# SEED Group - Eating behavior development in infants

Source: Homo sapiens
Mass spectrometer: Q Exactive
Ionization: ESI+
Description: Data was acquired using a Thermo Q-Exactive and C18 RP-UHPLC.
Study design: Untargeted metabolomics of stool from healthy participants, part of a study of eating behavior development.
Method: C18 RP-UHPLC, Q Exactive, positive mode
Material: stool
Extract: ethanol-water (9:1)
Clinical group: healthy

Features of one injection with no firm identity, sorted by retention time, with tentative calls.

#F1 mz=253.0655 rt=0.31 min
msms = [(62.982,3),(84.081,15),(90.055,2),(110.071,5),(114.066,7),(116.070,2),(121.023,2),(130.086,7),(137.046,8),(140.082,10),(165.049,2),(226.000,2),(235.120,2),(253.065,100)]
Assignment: Neutral losses: C5H8O4 to 121.023. By mass alone: 90.055 C3H8NO2+, 84.081 C5H10N+. Possible markers: 84.081 (lysine or pipecolate immonium).

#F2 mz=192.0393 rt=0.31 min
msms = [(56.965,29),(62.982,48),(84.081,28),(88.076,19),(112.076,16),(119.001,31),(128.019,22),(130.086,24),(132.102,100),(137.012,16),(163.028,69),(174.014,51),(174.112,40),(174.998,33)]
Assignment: Unknown.

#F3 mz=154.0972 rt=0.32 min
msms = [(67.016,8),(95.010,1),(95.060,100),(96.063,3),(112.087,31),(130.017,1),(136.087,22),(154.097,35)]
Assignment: Likely N-Acetylhistamine, CC(=O)NCCc1c[nH]cn1 (C7H11N3O, [M+H]+).
Peak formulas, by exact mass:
- m/z 95.060 C5H7N2+ (piece *CCc1c[nH]cn1)
- m/z 112.087 C5H10N3+ loss of C2H2O
- m/z 136.087 C7H10N3+ loss of H2O
- m/z 154.097 C7H12N3O+ (precursor)
Possible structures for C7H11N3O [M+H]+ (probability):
- 88% N-Acetylhistamine, CC(=O)NCCc1c[nH]cn1
- 12% none of these

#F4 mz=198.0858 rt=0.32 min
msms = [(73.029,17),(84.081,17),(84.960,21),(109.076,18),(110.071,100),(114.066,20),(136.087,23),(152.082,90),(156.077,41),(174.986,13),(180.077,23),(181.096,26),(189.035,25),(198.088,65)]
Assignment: Tentatively N-Acetylhistidine, CC(=O)NC(Cc1cnc[nH]1)C(=O)O (C8H11N3O3, [M+H]+). Class: Carboxylic acids and derivatives.
Peak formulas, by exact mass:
- m/z 73.029 C3H5O2+ loss of C5H7N3O
- m/z 84.081 C5H10N+ loss of C3H2N2O3
- m/z 109.076 C6H9N2+ loss of C2H3NO3
- m/z 110.071 C5H8N3+ loss of C3H4O3
- m/z 114.066 C4H8N3O+ loss of C4H4O2
- m/z 136.087 C7H10N3+ loss of CH2O3
- m/z 152.082 C7H10N3O+ loss of CH2O2
- m/z 156.077 C6H10N3O2+ loss of C2H2O
- m/z 180.077 C8H10N3O2+ loss of H2O
- m/z 198.088 C8H12N3O3+ (precursor)
Possible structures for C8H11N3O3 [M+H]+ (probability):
- 53% N-Acetylhistidine, CC(=O)NC(Cc1cnc[nH]1)C(=O)O
- 47% none of these

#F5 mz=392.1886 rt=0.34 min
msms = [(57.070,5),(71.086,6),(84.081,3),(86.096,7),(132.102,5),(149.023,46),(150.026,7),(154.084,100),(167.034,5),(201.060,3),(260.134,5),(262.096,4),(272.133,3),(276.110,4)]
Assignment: Best ion formula, uncertain: C21H30NO4S+. This spectrum alone may not be enough to confirm it. Much of the strong signal is not assigned to this ion.

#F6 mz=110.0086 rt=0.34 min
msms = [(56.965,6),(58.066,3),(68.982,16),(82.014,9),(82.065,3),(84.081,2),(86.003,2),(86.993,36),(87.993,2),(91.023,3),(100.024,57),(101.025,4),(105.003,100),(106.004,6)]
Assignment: Likely magnesium adduct ion: MgC3H4NO2+.

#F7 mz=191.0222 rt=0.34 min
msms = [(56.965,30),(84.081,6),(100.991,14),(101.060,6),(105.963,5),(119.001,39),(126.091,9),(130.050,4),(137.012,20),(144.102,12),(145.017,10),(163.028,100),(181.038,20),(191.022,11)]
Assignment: Likely calcium adduct ion: CaC5H11O5+.

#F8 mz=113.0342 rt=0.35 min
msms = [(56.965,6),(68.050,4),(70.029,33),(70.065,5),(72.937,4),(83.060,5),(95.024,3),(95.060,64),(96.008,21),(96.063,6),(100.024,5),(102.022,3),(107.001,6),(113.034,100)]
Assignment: Likely formula C4H4N2O2 ([M+H]+, ion C4H5N2O2+).

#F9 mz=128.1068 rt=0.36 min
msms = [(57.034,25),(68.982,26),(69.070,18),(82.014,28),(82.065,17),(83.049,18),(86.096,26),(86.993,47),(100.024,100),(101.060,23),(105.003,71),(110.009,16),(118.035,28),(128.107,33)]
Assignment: Best ion formula, uncertain: C7H14NO+. Much of the strong signal is not assigned to this ion.

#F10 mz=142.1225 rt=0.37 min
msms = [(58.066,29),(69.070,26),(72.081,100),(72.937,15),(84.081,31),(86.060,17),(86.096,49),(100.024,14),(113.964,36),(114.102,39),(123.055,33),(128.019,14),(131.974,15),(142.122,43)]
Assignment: Likely formula C8H15NO ([M+H]+, ion C8H16NO+).
Peak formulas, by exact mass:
- m/z 58.066 C3H8N+ loss of C5H8O
- m/z 69.070 C5H9+ loss of C3H7NO
- m/z 72.081 C4H10N+ loss of C4H6O
- m/z 84.081 C5H10N+ loss of C3H6O
- m/z 86.060 C4H8NO+ loss of C4H8
- m/z 86.096 C5H12N+ loss of C3H4O
- m/z 142.122 C8H16NO+ (precursor)

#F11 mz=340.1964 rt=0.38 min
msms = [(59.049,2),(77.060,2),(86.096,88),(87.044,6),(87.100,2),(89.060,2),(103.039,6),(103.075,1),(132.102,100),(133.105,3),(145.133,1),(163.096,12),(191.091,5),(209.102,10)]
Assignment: Best ion formula, uncertain: C14H30NO8+.
Peak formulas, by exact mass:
- m/z 86.096 C5H12N+
- m/z 87.044 C4H7O2+
- m/z 103.039 C4H7O3+
- m/z 132.102 C6H14NO2+
- m/z 163.096 C7H15O4+ loss of C7H15NO4
- m/z 191.091 C8H15O5+ loss of C6H15NO3
- m/z 209.102 C8H17O6+ loss of C6H13NO2

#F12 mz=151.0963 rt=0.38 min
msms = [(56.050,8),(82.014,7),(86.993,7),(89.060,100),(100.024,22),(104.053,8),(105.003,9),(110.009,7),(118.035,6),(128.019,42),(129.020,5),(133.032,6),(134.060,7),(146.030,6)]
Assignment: Likely Triethylene glycol, OCCOCCOCCO (C6H14O4, [M+H]+). Class: Organooxygen compounds.
Peak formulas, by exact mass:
- m/z 89.060 C4H9O2+ (piece *CCOCCO)
Possible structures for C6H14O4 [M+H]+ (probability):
- 78% Triethylene glycol, OCCOCCOCCO
- 22% none of these

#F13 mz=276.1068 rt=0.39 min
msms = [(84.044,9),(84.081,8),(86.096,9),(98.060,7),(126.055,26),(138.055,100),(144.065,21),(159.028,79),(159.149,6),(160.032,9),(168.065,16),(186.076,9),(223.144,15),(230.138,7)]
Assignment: Likely N-Acetylmuramic Acid, CC(=O)NC1C(O)OC(CO)C(O)C1OC(C)C(=O)O (C11H19NO8, [M+H-H2O]+). Class: Organooxygen compounds.
Peak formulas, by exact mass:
- m/z 84.044 C4H6NO+ loss of C7H12O6
- m/z 84.081 C5H10N+ loss of C6H8O7
- m/z 86.096 C5H12N+ loss of C6H6O7
- m/z 98.060 C5H8NO+ loss of C6H10O6
- m/z 126.055 C6H8NO2+ loss of C5H10O5
- m/z 138.055 C7H8NO2+ loss of C4H10O5
- m/z 144.065 C6H10NO3+ loss of C5H8O4
- m/z 168.065 C8H10NO3+ loss of C3H8O4
- m/z 186.076 C8H12NO4+ loss of C3H6O3
Possible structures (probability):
- 71% N-Acetylmuramic Acid, CC(=O)NC1C(O)OC(CO)C(O)C1OC(C)C(=O)O as [M+H-H2O]+
- 17% CC(O)=NC1C2OCC(O2)C(O)C1OC(C)C(=O)O as [M+H]+
- 12% none of these

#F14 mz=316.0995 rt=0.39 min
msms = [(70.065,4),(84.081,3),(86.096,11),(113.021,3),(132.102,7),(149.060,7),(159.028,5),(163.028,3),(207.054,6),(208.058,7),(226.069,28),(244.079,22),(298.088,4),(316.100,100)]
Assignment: Likely N-Acetylmuramic Acid, CC(=O)NC1C(O)OC(CO)C(O)C1OC(C)C(=O)O (C11H19NO8, [M+Na]+). Class: Organooxygen compounds.
Peak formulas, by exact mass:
- m/z 70.065 C4H8N+
- m/z 84.081 C5H10N+
- m/z 86.096 C5H12N+
- m/z 113.021 C3H6NaO3+
- m/z 132.102 C6H14NO2+ loss of C5H5NaO6
- m/z 149.060 C9H9O2+ loss of C2H10NNaO6
- m/z 208.058 C8H11NNaO4+ loss of C3H8O4
- m/z 226.069 C8H13NNaO5+ loss of C3H6O3
- m/z 244.079 C8H15NNaO6+ loss of C3H4O2
- m/z 298.088 C11H17NNaO7+ loss of H2O
- m/z 316.100 C11H19NNaO8+ (precursor)
Possible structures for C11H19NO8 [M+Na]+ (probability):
- 86% N-Acetylmuramic Acid, CC(=O)NC1C(O)OC(CO)C(O)C1OC(C)C(=O)O
- 14% none of these

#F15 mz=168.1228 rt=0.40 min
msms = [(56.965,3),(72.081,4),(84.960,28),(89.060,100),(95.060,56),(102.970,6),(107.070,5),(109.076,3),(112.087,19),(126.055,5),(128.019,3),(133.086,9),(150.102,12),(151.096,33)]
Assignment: Tentatively Triethylene glycol, OCCOCCOCCO (C6H14O4, [M+NH4]+). Class: Organooxygen compounds.
Peak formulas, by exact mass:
- m/z 89.060 C4H9O2+ loss of C2H9NO2
- m/z 107.070 C4H11O3+ loss of C2H7NO
- m/z 151.096 C6H15O4+ loss of NH3
Possible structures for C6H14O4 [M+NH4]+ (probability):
- 67% Triethylene glycol, OCCOCCOCCO
- 4% 1-[1-(1-hydroxyethoxy)ethoxy]ethanol, CC(O)OC(C)OC(C)O
- 29% none of these

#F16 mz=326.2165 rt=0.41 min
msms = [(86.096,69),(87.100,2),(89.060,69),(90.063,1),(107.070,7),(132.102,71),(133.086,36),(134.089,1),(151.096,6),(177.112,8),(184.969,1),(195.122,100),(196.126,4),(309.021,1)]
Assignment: Best ion formula, uncertain: C14H32NO7+. Another ion of the same compound would help confirm this.
Peak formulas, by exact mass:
- m/z 86.096 C5H12N+
- m/z 89.060 C4H9O2+
- m/z 107.070 C4H11O3+
- m/z 132.102 C6H14NO2+ loss of C8H18O5
- m/z 151.096 C6H15O4+ loss of C8H17NO3
- m/z 177.112 C8H17O4+ loss of C6H15NO3
- m/z 195.122 C8H19O5+ loss of C6H13NO2

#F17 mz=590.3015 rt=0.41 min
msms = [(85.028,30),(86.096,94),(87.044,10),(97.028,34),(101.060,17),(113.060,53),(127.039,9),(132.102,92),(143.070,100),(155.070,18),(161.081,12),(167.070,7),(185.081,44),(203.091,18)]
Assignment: Formula candidates: C24H48NO15+ 0.61. Under C24H48NO15+: fragment formulas: 203.091 C9H15O5+, 185.081 C9H13O4+, 167.070 C9H11O3+, 161.081 C7H13O4+, 155.070 C8H11O3+, 143.070 C7H11O3+, 127.039 C6H7O3+, 113.060 C6H9O2+, 101.060 C5H9O2+, 97.028 C5H5O2+, 87.044 C4H7O2+, 85.028 C4H5O2+.

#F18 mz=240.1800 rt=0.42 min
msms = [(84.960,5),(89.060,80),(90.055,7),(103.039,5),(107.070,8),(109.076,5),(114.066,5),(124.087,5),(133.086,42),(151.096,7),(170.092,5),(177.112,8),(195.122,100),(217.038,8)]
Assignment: Likely 3,6,9,12-Tetraoxatetradecan-1-ol, CCOCCOCCOCCOCCO (C10H22O5, [M+NH4]+). Class: Organooxygen compounds.
Peak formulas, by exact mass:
- m/z 89.060 C4H9O2+ loss of C6H17NO3
- m/z 103.039 C4H7O3+ loss of C6H19NO2
- m/z 107.070 C4H11O3+ (piece *OCCOCCO)
- m/z 151.096 C6H15O4+ (piece *OCCOCCOCCO)
- m/z 177.112 C8H17O4+ loss of C2H9NO
- m/z 195.122 C8H19O5+ loss of C2H7N
Possible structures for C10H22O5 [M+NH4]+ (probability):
- 70% 3,6,9,12-Tetraoxatetradecan-1-ol, CCOCCOCCOCCOCCO
- 30% none of these

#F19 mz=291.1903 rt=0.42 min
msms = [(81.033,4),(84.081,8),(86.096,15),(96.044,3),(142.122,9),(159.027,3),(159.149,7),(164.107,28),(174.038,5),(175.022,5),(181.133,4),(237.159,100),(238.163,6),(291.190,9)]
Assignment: Best ion formula, uncertain: C13H27N2O5+.
Peak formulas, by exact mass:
- m/z 84.081 C5H10N+
- m/z 86.096 C5H12N+
- m/z 142.122 C8H16NO+ loss of C5H11NO4
- m/z 159.149 C8H19N2O+ loss of C5H8O4
- m/z 164.107 C10H14NO+ loss of C3H13NO4
- m/z 181.133 C10H17N2O+ loss of C3H10O4
- m/z 237.159 C13H21N2O2+ loss of 3 H2O
- m/z 291.190 C13H27N2O5+ (precursor)
Possible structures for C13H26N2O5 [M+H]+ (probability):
- 13% CCC(=O)NCCCCCNCC(=O)C(O)C(O)CO (in silico)
- 87% none of these

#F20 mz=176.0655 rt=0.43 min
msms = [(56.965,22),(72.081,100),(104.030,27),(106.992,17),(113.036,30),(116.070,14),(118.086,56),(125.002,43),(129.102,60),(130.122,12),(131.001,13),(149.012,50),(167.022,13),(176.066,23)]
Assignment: Best ion formula, uncertain: C5H10N3O4+. May be an in-source fragment. Much of the strong signal is not assigned to this ion.

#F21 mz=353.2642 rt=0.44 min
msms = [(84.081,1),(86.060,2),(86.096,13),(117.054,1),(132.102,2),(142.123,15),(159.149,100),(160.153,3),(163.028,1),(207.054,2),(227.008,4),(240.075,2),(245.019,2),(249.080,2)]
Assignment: By mass alone: 159.149 C8H19N2O+, 142.123 C8H16NO+, 86.096 C5H12N+. Formula candidates: C16H37N2O6+ 0.22.

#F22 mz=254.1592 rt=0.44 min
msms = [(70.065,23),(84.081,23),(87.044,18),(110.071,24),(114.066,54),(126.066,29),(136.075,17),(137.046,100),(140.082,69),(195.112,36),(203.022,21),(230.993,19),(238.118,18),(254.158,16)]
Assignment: Ion formula C10H24NO6+; adduct and structure open. A better scan would help confirm this.

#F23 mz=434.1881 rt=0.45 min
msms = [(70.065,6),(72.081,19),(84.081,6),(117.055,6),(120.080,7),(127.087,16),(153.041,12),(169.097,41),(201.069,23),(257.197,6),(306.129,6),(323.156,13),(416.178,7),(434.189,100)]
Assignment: Likely formula C17H31N5O4S2 ([M+H]+, ion C17H32N5O4S2+). Class: Carboxylic acids and derivatives.
Peak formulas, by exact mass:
- m/z 70.065 C4H8N+
- m/z 72.081 C4H10N+
- m/z 84.081 C5H10N+
- m/z 117.055 C5H9O3+
- m/z 120.080 C8H10N+
- m/z 127.087 C6H11N2O+
- m/z 169.097 C8H13N2O2+
- m/z 257.197 C12H25N4O2+ loss of C5H7NO2S2
- m/z 323.156 C12H27N4O2S2+ loss of C5H5NO2
- m/z 416.178 C17H30N5O3S2+ loss of H2O
- m/z 434.189 C17H32N5O4S2+ (precursor)

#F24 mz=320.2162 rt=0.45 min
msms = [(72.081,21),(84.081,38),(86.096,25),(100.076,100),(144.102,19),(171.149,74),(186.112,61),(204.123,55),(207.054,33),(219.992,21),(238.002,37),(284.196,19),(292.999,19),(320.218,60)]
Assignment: Likely formula C14H29N3O5 ([M+H]+, ion C14H30N3O5+).
Peak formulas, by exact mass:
- m/z 72.081 C4H10N+
- m/z 84.081 C5H10N+
- m/z 86.096 C5H12N+
- m/z 100.076 C5H10NO+
- m/z 144.102 C7H14NO2+ loss of C7H16N2O3
- m/z 171.149 C9H19N2O+ loss of C5H11NO4
- m/z 186.112 C9H16NO3+ loss of C5H14N2O2
- m/z 204.123 C9H18NO4+ loss of C5H12N2O
- m/z 284.196 C14H26N3O3+ loss of 2 H2O
- m/z 320.218 C14H30N3O5+ (precursor)

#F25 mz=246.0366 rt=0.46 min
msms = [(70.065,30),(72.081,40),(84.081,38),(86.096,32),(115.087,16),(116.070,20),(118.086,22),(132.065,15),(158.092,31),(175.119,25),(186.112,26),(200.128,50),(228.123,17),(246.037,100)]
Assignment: Ion formula C10H9NNaO5+; adduct and structure open. Another ion of the same compound would help confirm this. Much of the strong signal is not assigned to this ion.

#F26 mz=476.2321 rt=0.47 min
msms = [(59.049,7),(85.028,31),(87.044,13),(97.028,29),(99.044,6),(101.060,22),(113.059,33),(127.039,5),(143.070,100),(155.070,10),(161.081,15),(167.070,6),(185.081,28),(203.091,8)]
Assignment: Likely formula C18H34O13 ([M+NH4]+, ion C18H38NO13+).
Peak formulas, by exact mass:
- m/z 59.049 C3H7O+
- m/z 85.028 C4H5O2+
- m/z 87.044 C4H7O2+
- m/z 97.028 C5H5O2+
- m/z 99.044 C5H7O2+
- m/z 101.060 C5H9O2+
- m/z 113.059 C6H9O2+
- m/z 127.039 C6H7O3+
- m/z 143.070 C7H11O3+
- m/z 155.070 C8H11O3+
- m/z 161.081 C7H13O4+
- m/z 167.070 C9H11O3+
- m/z 185.081 C9H13O4+
- m/z 203.091 C9H15O5+

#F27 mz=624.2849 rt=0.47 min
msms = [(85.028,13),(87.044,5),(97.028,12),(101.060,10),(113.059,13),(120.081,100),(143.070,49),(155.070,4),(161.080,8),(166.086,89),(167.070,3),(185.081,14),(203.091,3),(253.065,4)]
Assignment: Formula candidates: C27H46NO15+ 0.83. The first would be C27H42O15 as [M+NH4]+. Under C27H46NO15+: peaks explained: 185.081 C9H13O4+, 166.086 C9H12NO2+, 161.080 C7H13O4+, 155.070 C8H11O3+, 143.070 C7H11O3+, 113.059 C6H9O2+, 101.060 C5H9O2+, 97.028 C5H5O2+, 87.044 C4H7O2+, 85.028 C4H5O2+.

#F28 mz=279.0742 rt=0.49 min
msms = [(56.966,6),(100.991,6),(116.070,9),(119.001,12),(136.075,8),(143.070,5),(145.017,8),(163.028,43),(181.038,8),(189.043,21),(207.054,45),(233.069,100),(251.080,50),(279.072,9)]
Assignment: Neutral losses: CO to 251.080, CH2O2 to 233.069. By mass alone: 136.075 C8H10NO+, 116.070 C5H10NO2+.

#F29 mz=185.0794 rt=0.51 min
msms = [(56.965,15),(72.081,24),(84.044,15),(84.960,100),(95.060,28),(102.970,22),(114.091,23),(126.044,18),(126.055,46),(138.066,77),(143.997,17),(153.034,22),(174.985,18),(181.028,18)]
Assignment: By mass alone: 138.066 C6H8N3O+, 126.055 C6H8NO2+, 95.060 C5H7N2+.
